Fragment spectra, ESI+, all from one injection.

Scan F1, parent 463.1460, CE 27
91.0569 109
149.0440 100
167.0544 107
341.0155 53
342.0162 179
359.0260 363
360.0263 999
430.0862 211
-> Reads as siloxane background ion. A better scan would help confirm this. RT = 5.5 min

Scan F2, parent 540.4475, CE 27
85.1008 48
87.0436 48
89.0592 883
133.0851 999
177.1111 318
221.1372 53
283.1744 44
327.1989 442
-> Tentatively CCCCCCCCCCCCCCOCCOCCOCCOCCOCCOCCOCCO or a related isomer (C28H58O8, [M+NH4]+). Likely class: Organooxygen compounds. RT = 5.5 min.
Assigned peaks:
  85.1008 C6H13+
  87.0436 C4H7O2+
  283.1744 C12H27O7+
  327.1989 C14H31O8+
Ranked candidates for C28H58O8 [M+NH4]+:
  CCCCCCCCCCCCCCOCCOCCOCCOCCOCCOCCOCCO 0.60
  none of these 0.40

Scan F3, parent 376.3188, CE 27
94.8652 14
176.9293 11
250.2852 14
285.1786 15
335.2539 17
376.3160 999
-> The ion is C22H43NNaO2+. Another ion of the same compound would help confirm this. RT = 5.5 min

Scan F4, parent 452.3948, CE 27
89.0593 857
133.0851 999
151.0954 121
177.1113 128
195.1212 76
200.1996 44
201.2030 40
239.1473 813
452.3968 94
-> Likely CCCCCCCCCCCCCCOCCOCCOCCOCCOCCO or a close isomer (C24H50O6, [M+NH4]+). Likely class: Organooxygen compounds. RT = 5.5 min.
Assigned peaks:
  151.0954 C6H15O4+
  195.1212 C8H19O5+
  200.1996 C12H26NO+
  239.1473 C10H23O6+
  452.3968 precursor
Ranked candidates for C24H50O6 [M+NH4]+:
  CCCCCCCCCCCCCCOCCOCCOCCOCCOCCO 0.74
  none of these 0.26

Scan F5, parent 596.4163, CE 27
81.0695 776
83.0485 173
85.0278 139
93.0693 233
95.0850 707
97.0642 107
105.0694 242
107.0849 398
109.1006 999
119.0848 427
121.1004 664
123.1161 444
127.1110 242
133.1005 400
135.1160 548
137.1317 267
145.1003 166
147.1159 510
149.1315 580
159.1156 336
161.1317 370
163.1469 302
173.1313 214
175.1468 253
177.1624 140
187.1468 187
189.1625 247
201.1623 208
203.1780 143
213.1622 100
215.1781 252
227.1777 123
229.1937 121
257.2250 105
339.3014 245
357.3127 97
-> Ion formula probably C33H58NO8+. RT = 5.5 min.
Assigned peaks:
  81.0695 C6H9+
  83.0485 C5H7O+
  85.0278 C4H5O2+
  93.0693 C7H9+
  95.0850 C7H11+
  97.0642 C6H9O+
  105.0694 C8H9+
  107.0849 C8H11+
  109.1006 C8H13+
  119.0848 C9H11+
  121.1004 C9H13+
  123.1161 C9H15+
  127.1110 C8H15O+
  133.1005 C10H13+
  135.1160 C10H15+
  137.1317 C10H17+
  145.1003 C11H13+
  147.1159 C11H15+
  149.1315 C11H17+
  159.1156 C12H15+
  161.1317 C12H17+
  163.1469 C12H19+
  173.1313 C13H17+
  175.1468 C13H19+
  177.1624 C13H21+
  187.1468 C14H19+
  189.1625 C14H21+
  201.1623 C15H21+
  203.1780 C15H23+
  213.1622 C16H21+
  215.1781 C16H23+
  227.1777 C17H23+
  229.1937 C17H25+
  257.2250 C19H29+
  357.3127 C25H41O+

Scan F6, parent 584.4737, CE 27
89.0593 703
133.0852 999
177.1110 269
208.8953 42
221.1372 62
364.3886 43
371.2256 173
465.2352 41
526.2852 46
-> Tentatively CCCCCCCCCCCCCCOCCOCCOCCOCCOCCOCCOCCOCCO or a related isomer (C30H62O9, [M+NH4]+). RT = 5.5 min.
Assigned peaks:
  89.0593 C4H9O2+
  133.0852 C6H13O3+
  177.1110 C8H17O4+
  221.1372 C10H21O5+
  371.2256 C16H35O9+
Ranked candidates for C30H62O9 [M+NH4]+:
  CCCCCCCCCCCCCCOCCOCCOCCOCCOCCOCCOCCOCCO 0.59
  none of these 0.41

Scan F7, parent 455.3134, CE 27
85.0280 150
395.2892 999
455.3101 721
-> Likely formula C27H44O4 ([M+Na]+, ion C27H44NaO4+). RT = 5.5 min.
Assigned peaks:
  85.0280 C4H5O2+
  395.2892 C25H40NaO2+ (C2H4O2 lost)
  455.3101 precursor
Ranked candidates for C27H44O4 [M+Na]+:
  Isolithocholic acid, acetate-methyl ester, COC(=O)CCC(C)C1CCC2C3CCC4CC(OC(C)=O)CCC4(C)C3CCC12C 0.21
  CCC1CC2C3CCC(C(C)CC(=O)O)C3(C)CCC2C2(C)CCC(OC(C)=O)CC12 0.06
  CCCC1(OC(C)=O)CCC2C3CCC4CC(OC(C)=O)CC(C)C4(C)C3CCC21C 0.03
  none of these 0.70

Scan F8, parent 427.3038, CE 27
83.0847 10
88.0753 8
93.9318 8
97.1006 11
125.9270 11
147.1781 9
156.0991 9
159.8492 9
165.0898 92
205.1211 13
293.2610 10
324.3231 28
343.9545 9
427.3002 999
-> Low-mass fragments fit 97.1006 C7H13+, 88.0753 C4H10NO+, 83.0847 C6H11+. No formula scored well. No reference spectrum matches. RT = 5.5 min

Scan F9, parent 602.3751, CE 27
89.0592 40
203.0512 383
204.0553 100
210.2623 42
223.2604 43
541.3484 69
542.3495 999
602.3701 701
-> Ion formula probably C33H54NaO8+. The selected precursor is its M+1 isotope peak. RT = 5.5 min

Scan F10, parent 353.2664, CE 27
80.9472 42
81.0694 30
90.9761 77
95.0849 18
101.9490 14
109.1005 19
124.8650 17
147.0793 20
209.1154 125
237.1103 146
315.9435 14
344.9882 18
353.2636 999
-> Ion formula probably C19H38NaO4+. A better scan would help confirm this. RT = 5.5 min

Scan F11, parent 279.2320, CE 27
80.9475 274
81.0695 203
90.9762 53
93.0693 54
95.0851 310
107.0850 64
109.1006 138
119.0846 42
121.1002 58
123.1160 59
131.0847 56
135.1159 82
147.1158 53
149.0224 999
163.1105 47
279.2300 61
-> The ion is C18H31O2+. Some main peaks are unassigned, so the spectrum may be mixed. RT = 5.5 min

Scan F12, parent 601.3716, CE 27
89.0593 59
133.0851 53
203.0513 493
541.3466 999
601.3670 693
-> Likely formula C33H54O8 ([M+Na]+, ion C33H54NaO8+). RT = 5.5 min.
Assigned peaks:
  203.0513 C6H12NaO6+
  541.3466 C31H50NaO6+ (C2H4O2 lost)
  601.3670 precursor

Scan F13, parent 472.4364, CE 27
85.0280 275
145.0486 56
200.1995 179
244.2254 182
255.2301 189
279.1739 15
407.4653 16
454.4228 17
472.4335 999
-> Tentative formulas, best first: C28H58NO4+ 0.97. If C28H58NO4+: assigned ions: 454.4228 C28H56NO3+, 255.2301 C16H31O2+, 244.2254 C14H30NO2+, 200.1995 C12H26NO+, 145.0486 C6H9O4+, 85.0280 C4H5O2+. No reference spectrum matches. The spectrum may be mixed. RT = 5.5 min

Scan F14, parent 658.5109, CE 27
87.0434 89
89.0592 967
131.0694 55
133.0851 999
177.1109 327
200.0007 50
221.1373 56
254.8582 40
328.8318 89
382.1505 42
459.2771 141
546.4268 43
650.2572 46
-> Likely formula C33H68O11 ([M+NH4]+, ion C33H72NO11+). Likely class: Organooxygen compounds. RT = 5.5 min.
Assigned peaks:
  87.0434 C4H7O2+
  89.0592 C4H9O2+
  131.0694 C6H11O3+
  133.0851 C6H13O3+
  177.1109 C8H17O4+
  221.1373 C10H21O5+
  459.2771 C20H43O11+ (C13H29N lost)
Ranked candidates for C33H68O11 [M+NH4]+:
  C13-Alcohol-10-ethoxylate, CCCCCCCCCCCCCOCCOCCOCCOCCOCCOCCOCCOCCOCCOCCO 0.23
  CCCCCCCCCCCC(C)OCCOCCOCCOCCOCCOCCOCCOCCOCCOCCO 0.20
  CC(C)CCCCCCCCCCOCCOCCOCCOCCOCCOCCOCCOCCOCCOCCO 0.05
  none of these 0.52

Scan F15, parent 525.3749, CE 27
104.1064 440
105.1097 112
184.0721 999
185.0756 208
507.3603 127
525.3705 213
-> The ion is C26H55NO7P+. The selected precursor is its M+1 isotope peak. RT = 5.5 min

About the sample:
Organism or sample type: Helicoverpa armigera
MS platform: Thermo Fusion Tribrid Orbitrap
Time: mid response (12-24 h)
Method: positive mode
Treatment: artificial diet (control)
Medium: artificial diet
Material: whole larvae
Sample: sample source: Mid
Project: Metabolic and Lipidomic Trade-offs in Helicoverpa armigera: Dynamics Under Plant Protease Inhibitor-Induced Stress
